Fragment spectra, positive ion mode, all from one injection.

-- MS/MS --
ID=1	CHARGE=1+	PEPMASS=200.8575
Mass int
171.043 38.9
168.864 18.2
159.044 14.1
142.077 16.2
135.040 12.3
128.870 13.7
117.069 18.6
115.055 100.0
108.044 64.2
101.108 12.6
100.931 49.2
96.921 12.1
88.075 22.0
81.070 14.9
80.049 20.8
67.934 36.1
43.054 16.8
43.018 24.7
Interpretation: No confident formula. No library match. RT 8.4 min.

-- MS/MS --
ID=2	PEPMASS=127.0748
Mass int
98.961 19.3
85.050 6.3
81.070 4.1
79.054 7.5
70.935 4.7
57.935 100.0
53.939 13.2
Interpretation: Tentative composition C7H11O2+. This spectrum alone may not be enough to confirm it. Some main peaks are unassigned, so the spectrum may be mixed. RT 8.2 min.

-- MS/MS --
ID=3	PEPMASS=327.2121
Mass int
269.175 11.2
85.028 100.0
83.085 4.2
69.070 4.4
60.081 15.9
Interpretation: Low-mass fragments fit 85.028 C4H5O2+, 60.081 C3H10N+. Possible markers: 85.028 (the acylcarnitine marker). No confident formula. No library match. RT 8.4 min.

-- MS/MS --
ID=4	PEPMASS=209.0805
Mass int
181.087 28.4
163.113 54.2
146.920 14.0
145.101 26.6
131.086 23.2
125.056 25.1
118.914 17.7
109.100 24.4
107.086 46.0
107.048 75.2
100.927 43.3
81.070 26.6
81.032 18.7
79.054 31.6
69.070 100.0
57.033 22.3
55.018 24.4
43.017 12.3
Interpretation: C11H13O4+; most likely C11H12O4 as [M+H]+. No structure assigned. (p = 0.77). RT 8.2 min.
Fragment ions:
  181.087 C10H13O3+ (CO lost)
  131.086 C10H11+ (CH2O4 lost)
  109.100 C8H13+ (C3O4 lost)
  107.086 C8H11+ (C3H2O4 lost)
  107.048 C7H7O+ (C4H6O3 lost)
  81.070 C6H9+ (C5H4O4 lost)
  81.032 C5H5O+ (C6H8O3 lost)
  79.054 C6H7+ (C5H6O4 lost)
  69.070 C5H9+ (C6H4O4 lost)
  57.033 C3H5O+ (C8H8O3 lost)
  55.018 C3H3O+ (C8H10O3 lost)
  43.017 C2H3O+ (C9H10O3 lost)

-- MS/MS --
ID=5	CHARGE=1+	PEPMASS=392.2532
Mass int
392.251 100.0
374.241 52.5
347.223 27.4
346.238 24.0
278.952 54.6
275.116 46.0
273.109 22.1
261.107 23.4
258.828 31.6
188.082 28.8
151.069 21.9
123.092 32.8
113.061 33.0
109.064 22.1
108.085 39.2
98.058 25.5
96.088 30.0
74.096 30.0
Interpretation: Losses from the precursor: H2O to 374.241. Low-mass fragments fit 123.092 C7H11N2+, 74.096 C4H12N+. No confident formula. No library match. RT 8.3 min.

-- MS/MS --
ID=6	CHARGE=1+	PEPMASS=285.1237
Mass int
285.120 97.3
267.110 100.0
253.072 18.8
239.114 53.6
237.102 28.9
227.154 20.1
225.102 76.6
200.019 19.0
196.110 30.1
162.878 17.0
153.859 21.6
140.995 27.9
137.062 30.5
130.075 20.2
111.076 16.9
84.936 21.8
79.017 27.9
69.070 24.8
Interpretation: Losses from the precursor: C2H4O2 to 225.102. Low-mass fragments fit 69.070 C5H9+. No confident formula. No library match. RT 8.3 min.

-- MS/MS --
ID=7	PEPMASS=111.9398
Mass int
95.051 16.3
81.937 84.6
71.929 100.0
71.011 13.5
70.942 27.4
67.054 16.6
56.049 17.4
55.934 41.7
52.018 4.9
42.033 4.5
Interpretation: Reads as inorganic or metal-containing ion. (p = 0.80). RT 8.3 min.

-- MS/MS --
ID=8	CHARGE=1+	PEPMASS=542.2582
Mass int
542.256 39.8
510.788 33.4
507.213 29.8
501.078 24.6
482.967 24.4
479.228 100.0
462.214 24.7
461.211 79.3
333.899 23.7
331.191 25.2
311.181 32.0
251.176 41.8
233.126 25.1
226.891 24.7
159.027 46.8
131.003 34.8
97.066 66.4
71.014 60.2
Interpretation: Low-mass fragments fit 97.066 C6H9O+, 71.014 C3H3O2+. No confident formula. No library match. RT 8.4 min.

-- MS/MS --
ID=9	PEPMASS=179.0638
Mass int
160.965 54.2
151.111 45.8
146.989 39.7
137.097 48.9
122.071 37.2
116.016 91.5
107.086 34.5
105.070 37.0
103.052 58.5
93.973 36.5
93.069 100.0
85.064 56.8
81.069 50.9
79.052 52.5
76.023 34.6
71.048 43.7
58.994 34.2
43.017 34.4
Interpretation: Low-mass fragments fit 105.070 C8H9+, 93.069 C7H9+. No confident formula. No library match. RT 8.3 min.

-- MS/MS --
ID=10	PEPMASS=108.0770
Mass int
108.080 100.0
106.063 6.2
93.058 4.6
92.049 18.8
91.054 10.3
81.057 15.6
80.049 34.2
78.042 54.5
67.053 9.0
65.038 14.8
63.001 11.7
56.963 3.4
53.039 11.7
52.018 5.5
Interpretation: No confident formula. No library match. RT 8.3 min.

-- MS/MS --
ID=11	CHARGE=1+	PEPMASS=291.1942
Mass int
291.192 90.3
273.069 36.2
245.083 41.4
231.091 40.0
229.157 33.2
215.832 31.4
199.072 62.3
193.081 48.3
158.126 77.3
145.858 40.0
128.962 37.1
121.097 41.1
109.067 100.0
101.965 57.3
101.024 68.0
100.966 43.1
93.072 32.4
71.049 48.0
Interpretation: Low-mass fragments fit 101.024 C4H5O3+. No confident formula. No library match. RT 8.4 min.

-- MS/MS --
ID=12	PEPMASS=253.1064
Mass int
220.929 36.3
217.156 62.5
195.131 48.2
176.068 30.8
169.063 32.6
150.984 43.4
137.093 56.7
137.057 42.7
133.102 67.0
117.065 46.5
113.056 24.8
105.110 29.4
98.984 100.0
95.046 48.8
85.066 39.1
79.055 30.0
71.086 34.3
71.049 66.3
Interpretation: Low-mass fragments fit 133.102 C10H13+, 117.065 C4H9N2O2+, 79.055 C6H7+, 71.086 C5H11+. No confident formula. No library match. RT 8.2 min.

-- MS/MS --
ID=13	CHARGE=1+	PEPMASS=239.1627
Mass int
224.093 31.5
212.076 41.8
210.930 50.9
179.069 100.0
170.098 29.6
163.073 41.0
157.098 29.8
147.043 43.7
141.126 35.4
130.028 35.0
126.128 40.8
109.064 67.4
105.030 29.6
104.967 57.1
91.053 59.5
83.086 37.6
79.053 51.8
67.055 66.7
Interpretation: Tentative composition C14H23O3+. This spectrum alone may not be enough to confirm it. Some main peaks are unassigned, so the spectrum may be mixed. RT 8.2 min.

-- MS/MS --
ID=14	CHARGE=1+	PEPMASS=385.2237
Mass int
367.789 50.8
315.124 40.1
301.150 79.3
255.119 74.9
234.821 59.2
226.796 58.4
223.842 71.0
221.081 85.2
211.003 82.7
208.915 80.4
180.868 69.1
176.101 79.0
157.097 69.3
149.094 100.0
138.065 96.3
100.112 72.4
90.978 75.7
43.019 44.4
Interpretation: Low-mass fragments fit 100.112 C6H14N+, 43.019 C2H3O+. No confident formula. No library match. RT 8.2 min.

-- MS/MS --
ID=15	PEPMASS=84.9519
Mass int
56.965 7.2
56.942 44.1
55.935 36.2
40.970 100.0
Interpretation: Reads as inorganic or metal-containing ion. (p = 0.80). RT 8.4 min.

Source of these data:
Source: Homo sapiens
Instrument: 6545 Q-TOF LC/MS
Dose: 5 uL injection
Method: reversed-phase LC
Data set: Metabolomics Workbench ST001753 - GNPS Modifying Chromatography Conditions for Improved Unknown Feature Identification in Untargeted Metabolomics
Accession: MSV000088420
